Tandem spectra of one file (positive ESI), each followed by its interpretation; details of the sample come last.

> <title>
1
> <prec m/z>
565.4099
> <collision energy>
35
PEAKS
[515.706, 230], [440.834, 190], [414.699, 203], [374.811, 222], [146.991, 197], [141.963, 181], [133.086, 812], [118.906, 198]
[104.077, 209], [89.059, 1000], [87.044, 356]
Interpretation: Low-mass fragments fit 89.059 C4H9O2+, 87.044 C4H7O2+. Possible markers: 89.059 (polyethylene glycol unit). Ranked ion formulas (unconfirmed): C33H57O7+, score 0.13. Eluted at 141 s.

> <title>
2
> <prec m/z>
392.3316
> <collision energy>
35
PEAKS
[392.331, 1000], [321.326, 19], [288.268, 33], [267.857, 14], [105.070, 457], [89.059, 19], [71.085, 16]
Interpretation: Low-mass fragments fit 105.070 C8H9+. Ranked ion formulas (unconfirmed): C28H42N+, score 0.23. Eluted at 141 s.

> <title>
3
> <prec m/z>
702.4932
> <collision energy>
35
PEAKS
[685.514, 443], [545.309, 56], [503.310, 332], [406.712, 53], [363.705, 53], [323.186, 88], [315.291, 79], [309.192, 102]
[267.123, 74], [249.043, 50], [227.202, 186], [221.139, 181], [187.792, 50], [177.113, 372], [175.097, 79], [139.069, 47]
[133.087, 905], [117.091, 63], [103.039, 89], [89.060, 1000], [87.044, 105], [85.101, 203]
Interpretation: Low-mass fragments fit 103.039 C4H7O3+, 87.044 C4H7O2+, 85.101 C6H13+. The spectrum may be mixed. Eluted at 145 s.

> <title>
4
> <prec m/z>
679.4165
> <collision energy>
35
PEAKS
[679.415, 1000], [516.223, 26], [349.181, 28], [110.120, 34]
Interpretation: Ion formula C39H60NaO8+; adduct and structure open. This ion alone may not settle the call. Eluted at 147 s.

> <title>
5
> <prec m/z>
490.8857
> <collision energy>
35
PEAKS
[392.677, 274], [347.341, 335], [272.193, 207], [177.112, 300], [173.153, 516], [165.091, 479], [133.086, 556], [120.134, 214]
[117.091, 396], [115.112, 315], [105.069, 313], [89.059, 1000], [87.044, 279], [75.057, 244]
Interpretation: Low-mass fragments fit 173.153 C10H21O2+, 165.091 C10H13O2+, 117.091 C6H13O2+, 115.112 C7H15O+, 105.069 C8H9+, 89.059 C4H9O2+, 87.044 C4H7O2+. Possible markers: 89.059 (polyethylene glycol unit). The spectrum may be mixed. Eluted at 148 s.

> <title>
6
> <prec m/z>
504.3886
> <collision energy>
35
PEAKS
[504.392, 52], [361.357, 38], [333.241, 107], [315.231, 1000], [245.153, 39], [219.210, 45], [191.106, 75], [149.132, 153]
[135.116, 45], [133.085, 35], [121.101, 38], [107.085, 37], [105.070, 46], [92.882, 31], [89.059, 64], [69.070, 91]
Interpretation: Low-mass fragments fit 149.132 C11H17+, 89.059 C4H9O2+, 69.070 C5H9+. The spectrum may be mixed. Eluted at 151 s.

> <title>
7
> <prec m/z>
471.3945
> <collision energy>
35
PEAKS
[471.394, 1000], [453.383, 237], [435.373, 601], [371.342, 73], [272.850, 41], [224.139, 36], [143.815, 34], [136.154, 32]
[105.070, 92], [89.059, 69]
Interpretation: Neutral losses: H2O to 453.383, 2 H2O to 435.373. Low-mass fragments fit 105.070 C8H9+, 89.059 C4H9O2+. Eluted at 152 s.

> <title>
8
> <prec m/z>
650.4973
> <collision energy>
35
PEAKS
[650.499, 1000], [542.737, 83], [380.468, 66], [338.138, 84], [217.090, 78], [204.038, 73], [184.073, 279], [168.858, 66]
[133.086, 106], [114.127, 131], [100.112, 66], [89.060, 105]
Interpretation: Low-mass fragments fit 114.127 C7H16N+, 100.112 C6H14N+, 89.060 C4H9O2+. Possible markers: 89.060 (polyethylene glycol unit). The spectrum may be mixed. Eluted at 155 s.

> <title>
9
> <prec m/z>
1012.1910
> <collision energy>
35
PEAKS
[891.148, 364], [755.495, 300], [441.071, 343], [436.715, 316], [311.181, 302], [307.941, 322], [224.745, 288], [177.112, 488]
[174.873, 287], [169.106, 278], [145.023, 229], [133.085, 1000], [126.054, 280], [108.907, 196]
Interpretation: Low-mass fragments fit 126.054 C6H8NO2+. Eluted at 156 s.

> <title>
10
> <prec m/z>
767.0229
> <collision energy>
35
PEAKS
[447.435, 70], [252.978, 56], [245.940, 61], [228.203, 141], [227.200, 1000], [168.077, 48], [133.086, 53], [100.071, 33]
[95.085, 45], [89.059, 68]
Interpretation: Low-mass fragments fit 89.059 C4H9O2+. The spectrum may be mixed. Eluted at 156 s.

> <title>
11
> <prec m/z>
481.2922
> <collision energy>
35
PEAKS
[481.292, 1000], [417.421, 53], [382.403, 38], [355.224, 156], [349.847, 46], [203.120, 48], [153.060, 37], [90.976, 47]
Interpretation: Ion formula C30H41O5+; adduct and structure open. Possibly formed in the source. Eluted at 156 s.

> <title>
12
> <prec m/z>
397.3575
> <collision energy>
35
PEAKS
[397.357, 1000] "precursor", [380.331, 22] "C27H42N+", [379.333, 23], [293.294, 28] "C19H37N2+", [217.999, 18], [211.781, 18], [108.936, 16], [105.069, 157] "C8H9+"
[93.095, 17]
Interpretation: Tentative composition C27H45N2+. (p = 0.82). Eluted at 163 s.

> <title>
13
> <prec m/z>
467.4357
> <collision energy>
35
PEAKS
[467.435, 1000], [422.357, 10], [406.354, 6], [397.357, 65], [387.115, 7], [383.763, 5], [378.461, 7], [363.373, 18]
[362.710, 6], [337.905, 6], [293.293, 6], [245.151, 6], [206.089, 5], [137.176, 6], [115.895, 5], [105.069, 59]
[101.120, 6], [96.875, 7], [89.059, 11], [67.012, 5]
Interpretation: Low-mass fragments fit 105.069 C8H9+, 89.059 C4H9O2+. Possible markers: 89.059 (polyethylene glycol unit). Eluted at 166 s.

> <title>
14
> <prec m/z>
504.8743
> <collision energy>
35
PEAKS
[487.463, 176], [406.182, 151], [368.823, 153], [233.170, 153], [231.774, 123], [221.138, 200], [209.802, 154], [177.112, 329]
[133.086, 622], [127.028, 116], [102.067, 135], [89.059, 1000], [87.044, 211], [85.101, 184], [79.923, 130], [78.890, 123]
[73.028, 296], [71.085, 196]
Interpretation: Low-mass fragments fit 89.059 C4H9O2+, 87.044 C4H7O2+, 85.101 C6H13+, 73.028 C3H5O2+, 71.085 C5H11+. Possible markers: 89.059 (polyethylene glycol unit). The spectrum may be mixed. Eluted at 169 s.

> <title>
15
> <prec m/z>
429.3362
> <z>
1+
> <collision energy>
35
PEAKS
[429.341, 208], [411.325, 412] "C28H43O2+", [393.315, 524] "C28H41O+", [365.319, 258] "C27H41+", [337.288, 238] "C25H37+", [337.264, 218], [326.332, 308], [248.234, 236]
[247.197, 232], [161.083, 219], [94.963, 210], [83.085, 314] "C6H11+", [69.070, 1000] "C5H9+"
Interpretation: Tentative composition C28H45O3+. (p = 0.77). Eluted at 170 s.

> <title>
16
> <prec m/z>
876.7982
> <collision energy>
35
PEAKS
[859.631, 430], [637.789, 79], [577.518, 108] "C37H69O4+", [510.838, 69], [468.778, 64], [397.244, 83], [357.337, 185] "C25H43N+•", [327.199, 97]
[313.309, 179] "C20H41O2+", [309.190, 68], [304.932, 75], [291.964, 61], [265.164, 79] "C12H25O6+", [224.280, 68], [221.138, 232], [177.112, 511]
[175.096, 127] "C8H15O4+", [142.964, 69], [133.085, 1000], [131.070, 101] "C6H11O3+", [117.090, 160] "C6H13O2+", [97.101, 63] "C7H13+"
Interpretation: Likely formula C55H102O6 ([M+NH4]+, ion C55H106NO6+). (p = 0.88). Eluted at 174 s.

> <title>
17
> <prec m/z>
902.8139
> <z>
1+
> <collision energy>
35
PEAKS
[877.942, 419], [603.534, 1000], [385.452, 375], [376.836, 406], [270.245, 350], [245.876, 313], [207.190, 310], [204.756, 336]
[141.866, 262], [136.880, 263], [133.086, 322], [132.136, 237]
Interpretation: Ion formula C57H108NO6+; adduct and structure open. Much of the strong signal is not assigned to this ion. Eluted at 174 s.

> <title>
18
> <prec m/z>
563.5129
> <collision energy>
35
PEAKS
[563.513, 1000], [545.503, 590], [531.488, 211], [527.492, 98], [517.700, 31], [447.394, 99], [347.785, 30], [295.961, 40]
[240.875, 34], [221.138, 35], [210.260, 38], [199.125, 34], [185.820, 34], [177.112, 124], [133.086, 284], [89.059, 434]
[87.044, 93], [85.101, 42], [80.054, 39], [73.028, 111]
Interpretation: Neutral losses: H2O to 545.503. Low-mass fragments fit 89.059 C4H9O2+, 87.044 C4H7O2+, 85.101 C6H13+, 73.028 C3H5O2+. Possible markers: 89.059 (polyethylene glycol unit). The spectrum may be mixed. Eluted at 179 s.

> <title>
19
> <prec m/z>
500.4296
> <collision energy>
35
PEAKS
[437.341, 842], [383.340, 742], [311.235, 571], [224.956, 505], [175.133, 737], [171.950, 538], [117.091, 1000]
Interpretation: Tentative composition C29H58NO5+. A better scan would help confirm this. Eluted at 179 s.

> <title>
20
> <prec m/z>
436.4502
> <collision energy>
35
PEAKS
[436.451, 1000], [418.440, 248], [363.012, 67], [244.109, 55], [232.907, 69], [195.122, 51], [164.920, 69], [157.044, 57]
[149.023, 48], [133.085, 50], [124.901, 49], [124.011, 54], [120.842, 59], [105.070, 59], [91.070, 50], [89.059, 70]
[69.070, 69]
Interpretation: Low-mass fragments fit 105.070 C8H9+, 89.059 C4H9O2+, 69.070 C5H9+. Possible markers: 89.059 (polyethylene glycol unit). The spectrum may be mixed. Eluted at 180 s.

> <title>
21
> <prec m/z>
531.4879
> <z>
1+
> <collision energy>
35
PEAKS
[531.487, 1000] "precursor", [513.477, 69] "C34H61N2O+", [334.213, 6], [251.809, 6], [235.803, 8], [137.972, 6], [124.905, 7], [79.968, 6]
Interpretation: Tentative composition C34H63N2O2+. (p = 0.68). Eluted at 181 s.

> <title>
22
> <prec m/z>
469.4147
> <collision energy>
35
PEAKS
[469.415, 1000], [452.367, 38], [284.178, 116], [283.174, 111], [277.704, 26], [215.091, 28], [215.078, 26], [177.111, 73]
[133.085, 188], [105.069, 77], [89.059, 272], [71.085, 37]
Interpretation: Low-mass fragments fit 105.069 C8H9+, 89.059 C4H9O2+, 71.085 C5H11+. Possible markers: 89.059 (polyethylene glycol unit). The spectrum may be mixed. Eluted at 182 s.

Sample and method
Organism or sample type: Homo sapiens
Instrument: Obitrap ID-X Tribrid
Time: 219 days post-mortem
Decomposition stage: Skeletonised
Clinical group: deceased body donor
Material: tibial bone
Method: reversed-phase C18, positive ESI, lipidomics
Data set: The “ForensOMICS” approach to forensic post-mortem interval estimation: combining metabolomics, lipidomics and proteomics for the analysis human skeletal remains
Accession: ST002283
